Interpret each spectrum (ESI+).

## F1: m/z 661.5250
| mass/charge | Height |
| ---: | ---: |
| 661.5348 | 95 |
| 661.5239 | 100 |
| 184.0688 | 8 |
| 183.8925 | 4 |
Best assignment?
Best ion formula, uncertain: C36H74N2O6P+. Eluted at 6.9 min.

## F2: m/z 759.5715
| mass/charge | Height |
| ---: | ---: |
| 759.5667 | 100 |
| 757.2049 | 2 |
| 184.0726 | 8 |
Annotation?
Likely the lipid PC 34:2 (C42H80NO8P, [M+H]+). The selected precursor is its M+1 isotope peak. Confidence 0.72. Eluted at 9.4 min.

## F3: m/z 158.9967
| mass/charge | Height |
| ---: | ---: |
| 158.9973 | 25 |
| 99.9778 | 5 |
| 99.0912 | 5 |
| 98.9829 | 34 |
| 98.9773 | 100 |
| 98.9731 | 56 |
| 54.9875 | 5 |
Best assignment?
Reads as inorganic or metal-containing ion. Confidence 0.65. Eluted at 10.0 min.

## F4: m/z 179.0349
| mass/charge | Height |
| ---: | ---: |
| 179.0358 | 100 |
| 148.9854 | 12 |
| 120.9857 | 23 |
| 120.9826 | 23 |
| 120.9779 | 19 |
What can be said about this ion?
Reads as inorganic or metal-containing ion. Confidence 0.65. Eluted at 17.9 min.

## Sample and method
Source: Homo sapiens
Preparation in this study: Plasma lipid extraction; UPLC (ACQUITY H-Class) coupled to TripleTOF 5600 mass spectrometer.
Study design: Plasma lipidomics of women with cervical intraepithelial neoplasia grades 1 and 2/3, cervical cancer, and healthy controls. The study asks how plasma lipids change along progression from normal to precancer to cancer.
Clinical group: cervical cancer
Material: plasma
Project: Comparable plasma lipid changes in patients with high-grade cervical intraepithelial neoplasia and patients with cervical cancer
